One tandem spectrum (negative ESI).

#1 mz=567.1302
S [over 30%] | 567.1296 [C32H23O10- precursor]
M [10 to 30%] | 369.0768 [C23H13O5-]
W [up to 10%] | 535.0983 491.1101 477.0993 [C29H17O7- (C3H6O3 lost)] 449.1030 [C28H17O6-] 437.0669 425.1047 [C26H17O6-] 401.1021 368.0701 367.0606 281.0823 [C17H13O4-] 251.0346 239.0714 [C15H11O3-] 165.0191 [C8H5O4-] 151.0034 117.0344 [C8H5O-] 65.0032 [C4HO-]
Call: C32H23O10-; most likely C32H24O10 as [M-H]-. No structure assigned. Estimated probability 0.89. Collision energy 27.5.
Structure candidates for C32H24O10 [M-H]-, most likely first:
  COc1cc(O)c2c(c1)OC(c1ccc(OC)c(-c3c(O)cc(O)c4c(=O)cc(-c5ccc(O)cc5)oc34)c1)CC2=O, p=38%
  COc1ccc(C2CC(=O)c3c(cc(O)c(C)c3O)O2)cc1-c1c(O)cc(O)c2c(=O)cc(-c3ccc(O)cc3)oc12, p=7%
  COc1cc(O)c2c(c1)OC(c1ccc(O)c(-c3c(OC)cc(O)c4c(=O)cc(-c5ccc(O)cc5)oc34)c1)CC2=O, p=7%
  not listed, p=48%

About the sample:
Source given for the study: Taxus wallichiana var. chinensis
MS platform: Q Exactive
Dataset: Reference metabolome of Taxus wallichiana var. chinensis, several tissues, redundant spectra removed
